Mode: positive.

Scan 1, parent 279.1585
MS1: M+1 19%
LARGE | 149.023 [C8H5O3+]
SMALL | 57.070 [C4H9+], 71.086 [C5H11+]
Annotation: [M+H]+ of C16H22O4; best candidate, uncertain: MEHP, CCCCC(CC)COC(=O)c1ccccc1C(=O)O. Likely class: Benzene and substituted derivatives. Confidence 0.66. Retention 26.3 min. CE 30.
Candidates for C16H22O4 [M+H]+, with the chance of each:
  0.66 MEHP, CCCCC(CC)COC(=O)c1ccccc1C(=O)O
  0.04 Octyl hydrogen phthalate, CCCCCCCCOC(=O)c1ccccc1C(=O)O
  0.30 other

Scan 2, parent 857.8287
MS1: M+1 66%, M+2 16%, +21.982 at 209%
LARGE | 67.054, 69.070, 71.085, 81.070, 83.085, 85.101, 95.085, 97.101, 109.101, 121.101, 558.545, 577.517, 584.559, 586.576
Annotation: By mass alone: 121.101 C9H13+, 109.101 C8H13+, 97.101 C7H13+, 95.085 C7H11+, 85.101 C6H13+, 83.085 C6H11+, 81.070 C6H9+, 71.085 C5H11+, 69.070 C5H9+, 67.054 C5H7+. Retention 26.3 min. CE 30.

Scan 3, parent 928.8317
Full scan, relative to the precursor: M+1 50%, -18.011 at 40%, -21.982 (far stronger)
LARGE | 69.070 [C5H9+], 74.096, 81.070 [C6H9+], 83.085 [C6H11+], 88.112, 92.011, 95.085 [C7H11+], 107.085 [C8H11+], 109.101 [C8H13+], 339.285, 603.530, 629.546
SMALL | 97.101 [C7H13+], 135.117 [C10H15+]
Annotation: Tentative composition C59H110NO6+. Confidence 0.85. Retention 26.3 min. CE 30.

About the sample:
Organism: Mus musculus
MS platform: Thermo Q Exactive Orbitrap
Genotype: Bckdha knockout
Dose: 100 uM
Material: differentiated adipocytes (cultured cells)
Cobalamin: 500 nM
Time: 96 h
Strain: 3T3-L1
Treatment: iso-FA 16:0[D7] tracer
Data set: Quantifying acyl-chain diversity in isobaric compound lipids containing monomethyl branched-chain fatty acids
